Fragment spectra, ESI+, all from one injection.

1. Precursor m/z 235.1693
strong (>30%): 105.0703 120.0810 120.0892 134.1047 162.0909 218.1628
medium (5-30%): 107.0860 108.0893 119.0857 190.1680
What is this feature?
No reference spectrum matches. Formula: undetermined. Fragments with one fitting formula: 119.0857 C9H11+, 107.0860 C8H11+, 105.0703 C8H9+. Retention 9.8 min.

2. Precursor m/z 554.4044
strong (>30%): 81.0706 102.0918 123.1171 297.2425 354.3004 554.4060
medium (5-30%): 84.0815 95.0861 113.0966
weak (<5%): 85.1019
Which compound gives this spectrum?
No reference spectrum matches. Candidate ion formulas, none certain: C31H56NO7+ (84% of fragment height). Under C31H56NO7+: fragments: 354.3004 C21H40NO3+, 297.2425 C18H33O3+, 123.1171 C9H15+, 113.0966 C7H13O+, 102.0918 C5H12NO+, 95.0861 C7H11+, 85.1019 C6H13+, 84.0815 C5H10N+, 81.0706 C6H9+. Retention 9.9 min.

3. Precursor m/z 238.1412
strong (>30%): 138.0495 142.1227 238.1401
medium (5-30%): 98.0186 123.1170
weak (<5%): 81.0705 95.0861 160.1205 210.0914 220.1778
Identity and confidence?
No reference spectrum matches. Formula: undetermined. Fragments with one fitting formula: 142.1227 C8H16NO+, 123.1170 C9H15+, 81.0705 C6H9+. Retention 10.0 min.

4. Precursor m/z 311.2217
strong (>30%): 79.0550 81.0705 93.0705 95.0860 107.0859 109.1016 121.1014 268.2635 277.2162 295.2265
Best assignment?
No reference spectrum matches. Formula: undetermined. Fragments with one fitting formula: 121.1014 C9H13+, 109.1016 C8H13+, 107.0859 C8H11+, 95.0860 C7H11+, 93.0705 C7H9+, 81.0705 C6H9+. Retention 9.9 min.

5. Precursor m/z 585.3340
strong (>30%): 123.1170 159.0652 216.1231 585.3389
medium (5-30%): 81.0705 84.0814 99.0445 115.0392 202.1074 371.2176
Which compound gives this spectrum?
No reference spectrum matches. Formula: undetermined. Fragments with one fitting formula: 123.1170 C9H15+, 115.0392 C5H7O3+, 99.0445 C5H7O2+, 84.0814 C5H10N+, 81.0705 C6H9+. Retention 9.3 min.

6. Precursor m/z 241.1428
strong (>30%): 81.0704 [C6H9+ loss of C7H12O4] 83.0861 [C6H11+ loss of C7H10O4] 95.0860 [C7H11+ loss of C6H10O4] 105.0704 [C8H9+ loss of C5H12O4] 109.0652 [C7H9O+ loss of C6H12O3] 123.0807 [C8H11O+ loss of C5H10O3] 186.0223 197.0120 197.1293 225.1664
Annotation?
Best ion formula, uncertain: C13H21O4+. Retention 9.7 min.

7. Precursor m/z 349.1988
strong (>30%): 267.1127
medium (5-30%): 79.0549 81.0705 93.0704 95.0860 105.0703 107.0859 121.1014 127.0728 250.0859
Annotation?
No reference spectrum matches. Formula: undetermined. Fragments with one fitting formula: 121.1014 C9H13+, 107.0859 C8H11+, 105.0703 C8H9+, 95.0860 C7H11+, 93.0704 C7H9+, 81.0705 C6H9+, 79.0549 C6H7+. Retention 10.6 min.

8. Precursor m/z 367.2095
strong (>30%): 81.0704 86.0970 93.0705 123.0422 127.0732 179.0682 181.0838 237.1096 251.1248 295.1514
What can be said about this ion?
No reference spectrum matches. Formula: undetermined. Fragments with one fitting formula: 93.0705 C7H9+, 86.0970 C5H12N+, 81.0704 C6H9+. Retention 9.0 min.

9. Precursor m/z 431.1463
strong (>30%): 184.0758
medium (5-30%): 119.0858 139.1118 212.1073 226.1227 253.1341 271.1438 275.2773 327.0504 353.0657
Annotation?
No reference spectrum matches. Formula: undetermined. Fragments with one fitting formula: 139.1118 C9H15O+, 119.0858 C9H11+. Retention 10.2 min.

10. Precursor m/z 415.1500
strong (>30%): 119.0494 [C8H7O+]
medium (5-30%): 83.0498 [C5H7O+] 91.0549 [C7H7+] 93.0705 [C7H9+] 95.0860 [C7H11+] 105.0703 [C8H9+] 129.0550 [C6H9O3+] 133.0286 [C8H5O2+] 135.0443 [C8H7O2+] 357.1353
Identity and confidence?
C21H23N2O7+; most likely C21H22N2O7 as [M+H]+. No structure assigned. A better scan would help confirm this. Retention 10.0 min.
Structure candidates for C21H22N2O7 [M+H]+, most likely first: Speradine C, CN1C(=O)C23OC(=O)C45OC(C)(O)C(O)C(=O)N4C(C)(C)C(Cc4cccc1c42)C35: 0.14; Penicamedine A, CC(=O)C1(O)C(=O)N2C(C)(C)C3Cc4cccc5c4C4(OC1(O)C2(O)C34)C(=O)N5C: 0.12; none of these: 0.74

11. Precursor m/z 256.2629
strong (>30%): 256.2634 [C16H34NO+ (precursor)]
medium (5-30%): 70.0658 [C4H8N+ loss of C12H26O] 88.0763 [C4H10NO+ loss of C12H24] 102.0918 [C5H12NO+ loss of C11H22]
weak (<5%): 71.0862 [C5H11+ loss of C11H23NO] 85.1018 212.2375 [C14H30N+ loss of C2H4O]
Identity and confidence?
Tentatively 4-Dodecylmorpholine, CCCCCCCCCCCCN1CCOCC1 or a related isomer (C16H33NO, [M+H]+). Class: Organonitrogen compounds. Retention 9.4 min.
Structure candidates, most likely first: 4-Dodecylmorpholine, CCCCCCCCCCCCN1CCOCC1 as [M+H]+: 0.58; Lauryldiethanolamine, CCCCCCCCCCCCN(CCO)CCO as [M+H-H2O]+: 0.13; none of these: 0.29

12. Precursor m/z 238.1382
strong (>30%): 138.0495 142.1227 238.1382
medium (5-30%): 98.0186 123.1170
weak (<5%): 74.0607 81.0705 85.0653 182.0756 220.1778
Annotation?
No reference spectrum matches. Formula: undetermined. Fragments with one fitting formula: 123.1170 C9H15+. Retention 10.0 min.

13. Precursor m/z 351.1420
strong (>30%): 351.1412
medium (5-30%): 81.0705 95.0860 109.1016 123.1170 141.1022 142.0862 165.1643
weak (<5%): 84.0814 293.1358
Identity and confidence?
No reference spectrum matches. Formula: undetermined. Fragments with one fitting formula: 165.1643 C12H21+, 142.0862 C7H12NO2+, 141.1022 C7H13N2O+, 123.1170 C9H15+, 109.1016 C8H13+, 95.0860 C7H11+, 84.0814 C5H10N+, 81.0705 C6H9+. Retention 8.8 min.

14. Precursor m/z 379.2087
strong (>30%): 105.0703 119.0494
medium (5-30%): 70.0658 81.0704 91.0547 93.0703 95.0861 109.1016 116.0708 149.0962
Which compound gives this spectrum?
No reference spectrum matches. Formula: undetermined. Fragments with one fitting formula: 149.0962 C10H13O+, 116.0708 C5H10NO2+, 109.1016 C8H13+, 105.0703 C8H9+, 95.0861 C7H11+, 93.0703 C7H9+, 91.0547 C7H7+, 81.0704 C6H9+. Retention 10.3 min.

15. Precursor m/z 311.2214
strong (>30%): 81.0705 [C6H9+] 93.0704 [C7H9+] 95.0861 [C7H11+] 105.0703 [C8H9+] 107.0859 [C8H11+] 109.1015 [C8H13+] 121.1014 [C9H13+ loss of C9H18O4] 177.0549 213.1459 272.1252
Best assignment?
Likely Sterebin A, CC(=O)C=CC1C(C)(O)C(O)C(O)C2C(C)(C)CCCC21C (C18H30O4, [M+H]+). Retention 10.2 min.
Structure candidates for C18H30O4 [M+H]+, most likely first: Sterebin A, CC(=O)C=CC1C(C)(O)C(O)C(O)C2C(C)(C)CCCC21C: 0.76; none of these: 0.24

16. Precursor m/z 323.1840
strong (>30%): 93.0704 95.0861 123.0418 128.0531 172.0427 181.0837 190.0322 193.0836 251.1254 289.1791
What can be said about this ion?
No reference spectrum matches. Formula: undetermined. Fragments with one fitting formula: 95.0861 C7H11+, 93.0704 C7H9+. Retention 9.3 min.

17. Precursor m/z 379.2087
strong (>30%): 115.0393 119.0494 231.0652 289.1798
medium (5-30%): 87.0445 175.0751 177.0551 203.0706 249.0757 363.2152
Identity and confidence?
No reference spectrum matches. Formula: undetermined. Fragments with one fitting formula: 115.0393 C5H7O3+, 87.0445 C4H7O2+. Retention 10.2 min.

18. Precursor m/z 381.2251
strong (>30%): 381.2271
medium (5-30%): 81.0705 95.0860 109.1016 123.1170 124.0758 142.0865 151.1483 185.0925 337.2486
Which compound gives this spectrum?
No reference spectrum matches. Formula: undetermined. Fragments with one fitting formula: 151.1483 C11H19+, 142.0865 C7H12NO2+, 124.0758 C7H10NO+, 123.1170 C9H15+, 109.1016 C8H13+, 95.0860 C7H11+, 81.0705 C6H9+. Retention 9.8 min.

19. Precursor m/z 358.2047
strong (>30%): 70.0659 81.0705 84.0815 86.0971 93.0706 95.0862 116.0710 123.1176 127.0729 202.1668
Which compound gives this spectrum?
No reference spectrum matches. Formula: undetermined. Fragments with one fitting formula: 116.0710 C5H10NO2+, 95.0862 C7H11+, 93.0706 C7H9+, 86.0971 C5H12N+, 81.0705 C6H9+. Retention 8.7 min.

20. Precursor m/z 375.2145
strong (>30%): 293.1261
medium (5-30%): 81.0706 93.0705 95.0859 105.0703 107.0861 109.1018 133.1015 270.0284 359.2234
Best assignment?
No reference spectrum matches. Formula: undetermined. Fragments with one fitting formula: 133.1015 C10H13+, 109.1018 C8H13+, 107.0861 C8H11+, 105.0703 C8H9+, 95.0859 C7H11+, 93.0705 C7H9+. Retention 10.0 min.

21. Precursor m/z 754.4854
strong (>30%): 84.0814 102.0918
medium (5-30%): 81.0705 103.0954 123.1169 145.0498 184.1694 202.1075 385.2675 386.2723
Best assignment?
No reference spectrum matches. Formula: undetermined. Fragments with one fitting formula: 145.0498 C6H9O4+, 123.1169 C9H15+, 102.0918 C5H12NO+, 84.0814 C5H10N+, 81.0705 C6H9+. Retention 8.7 min.

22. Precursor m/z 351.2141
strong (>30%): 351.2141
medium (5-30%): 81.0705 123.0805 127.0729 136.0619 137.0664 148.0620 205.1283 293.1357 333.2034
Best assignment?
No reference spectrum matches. Candidate ion formulas, none certain: C16H27N6O3+ (76% of fragment height). If right, neutral C16H26N6O3, [M+H]+. Under C16H27N6O3+: fragments: 333.2034 C16H25N6O2+, 293.1357 C12H17N6O3+, 148.0620 C6H6N5+, 136.0619 C5H6N5+, 123.0805 C8H11O+, 81.0705 C6H9+. Losses from the precursor: H2O to 333.2034. Retention 9.2 min.

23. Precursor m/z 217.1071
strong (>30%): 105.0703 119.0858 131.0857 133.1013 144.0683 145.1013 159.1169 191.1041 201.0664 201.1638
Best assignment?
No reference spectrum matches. Formula: undetermined. Retention 9.0 min.

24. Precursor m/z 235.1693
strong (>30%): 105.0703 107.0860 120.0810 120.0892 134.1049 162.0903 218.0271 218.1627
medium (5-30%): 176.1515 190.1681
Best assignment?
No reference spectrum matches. Formula: undetermined. Fragments with one fitting formula: 107.0860 C8H11+, 105.0703 C8H9+. Retention 9.8 min.

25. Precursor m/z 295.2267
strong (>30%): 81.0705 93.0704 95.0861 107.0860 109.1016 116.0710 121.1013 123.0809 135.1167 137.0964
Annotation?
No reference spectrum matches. Formula: undetermined. Fragments with one fitting formula: 137.0964 C9H13O+, 135.1167 C10H15+, 123.0809 C8H11O+, 121.1013 C9H13+, 109.1016 C8H13+, 107.0860 C8H11+, 95.0861 C7H11+, 93.0704 C7H9+, 81.0705 C6H9+. Retention 10.4 min.

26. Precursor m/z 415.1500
strong (>30%): 119.0495 [C8H7O+]
medium (5-30%): 81.0705 [C6H9+] 83.0498 [C5H7O+] 93.0703 [C7H9+] 105.0703 [C8H9+] 129.0552 [C6H9O3+] 133.0287 [C8H5O2+] 135.0441 [C8H7O2+] 184.0758 [C12H10NO+] 357.1353
What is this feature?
C21H23N2O7+; most likely C21H22N2O7 as [M+H]+. No structure assigned. A better scan would help confirm this. Retention 10.0 min.
Structure candidates for C21H22N2O7 [M+H]+, most likely first: Speradine C, CN1C(=O)C23OC(=O)C45OC(C)(O)C(O)C(=O)N4C(C)(C)C(Cc4cccc1c42)C35: 0.14; Penicamedine A, CC(=O)C1(O)C(=O)N2C(C)(C)C3Cc4cccc5c4C4(OC1(O)C2(O)C34)C(=O)N5C: 0.12; none of these: 0.74

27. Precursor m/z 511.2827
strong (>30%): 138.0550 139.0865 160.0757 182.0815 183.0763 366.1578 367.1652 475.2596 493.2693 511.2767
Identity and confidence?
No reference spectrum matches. Formula: undetermined. Fragments with one fitting formula: 160.0757 C10H10NO+, 139.0865 C7H11N2O+, 138.0550 C7H8NO2+. Retention 10.2 min.

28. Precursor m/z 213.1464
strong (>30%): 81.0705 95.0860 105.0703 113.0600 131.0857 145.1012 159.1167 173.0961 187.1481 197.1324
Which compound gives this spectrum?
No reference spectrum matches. Formula: undetermined. Retention 10.2 min.

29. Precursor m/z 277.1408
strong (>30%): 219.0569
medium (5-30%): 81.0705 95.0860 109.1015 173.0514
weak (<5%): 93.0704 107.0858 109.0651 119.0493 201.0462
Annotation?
Best ion formula, uncertain: C14H22NaO4+. Another ion of the same compound would help confirm this. Much of the strong signal is not assigned to this ion. Retention 10.6 min.

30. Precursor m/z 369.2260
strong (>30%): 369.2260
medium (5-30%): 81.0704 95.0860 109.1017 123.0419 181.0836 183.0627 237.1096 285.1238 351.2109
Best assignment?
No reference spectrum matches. Formula: undetermined. Fragments with one fitting formula: 109.1017 C8H13+, 95.0860 C7H11+, 81.0704 C6H9+. Retention 9.7 min.

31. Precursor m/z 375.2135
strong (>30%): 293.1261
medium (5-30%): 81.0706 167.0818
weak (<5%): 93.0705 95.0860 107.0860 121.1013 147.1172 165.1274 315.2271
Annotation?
Best ion formula, uncertain: C20H32NaO5+. A better scan would help confirm this. Much of the strong signal is not assigned to this ion. Retention 9.9 min.

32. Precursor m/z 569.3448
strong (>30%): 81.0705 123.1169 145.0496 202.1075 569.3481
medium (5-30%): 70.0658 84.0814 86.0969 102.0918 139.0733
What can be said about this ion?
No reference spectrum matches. Formula: undetermined. Fragments with one fitting formula: 145.0496 C6H9O4+, 123.1169 C9H15+, 102.0918 C5H12NO+, 86.0969 C5H12N+, 84.0814 C5H10N+, 81.0705 C6H9+, 70.0658 C4H8N+. Retention 8.6 min.

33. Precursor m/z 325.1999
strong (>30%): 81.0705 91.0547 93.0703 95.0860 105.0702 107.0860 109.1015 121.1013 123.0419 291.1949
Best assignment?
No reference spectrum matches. Formula: undetermined. Fragments with one fitting formula: 121.1013 C9H13+, 109.1015 C8H13+, 107.0860 C8H11+, 105.0702 C8H9+, 95.0860 C7H11+, 93.0703 C7H9+, 91.0547 C7H7+, 81.0705 C6H9+. Retention 9.8 min.

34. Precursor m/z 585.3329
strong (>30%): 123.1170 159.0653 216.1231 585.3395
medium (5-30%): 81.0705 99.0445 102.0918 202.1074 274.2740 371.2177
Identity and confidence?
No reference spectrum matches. Candidate ion formulas, none certain: C36H45N2O5+ (93% of fragment height). Fragments with one fitting formula: 159.0653 C7H11O4+, 123.1170 C9H15+, 102.0918 C5H12NO+, 99.0445 C5H7O2+, 81.0705 C6H9+. Retention 9.4 min.

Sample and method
The study covers: Fungi, Bacteria, Eukaryota
Preparation in this study: Sediment extracts analysed by UHPLC coupled to Q Exactive Orbitrap mass spectrometer.
Study design: Ocean sediments from the Arctic and the Gulf of Maine were profiled by untargeted metabolomics. The runs are single environmental samples with no treatment groups.
Method: UHPLC Q Exactive Orbitrap
Material: ocean sediment
Dataset: Ocean Sediments
Keywords: Ocean sediments, marine metabolites
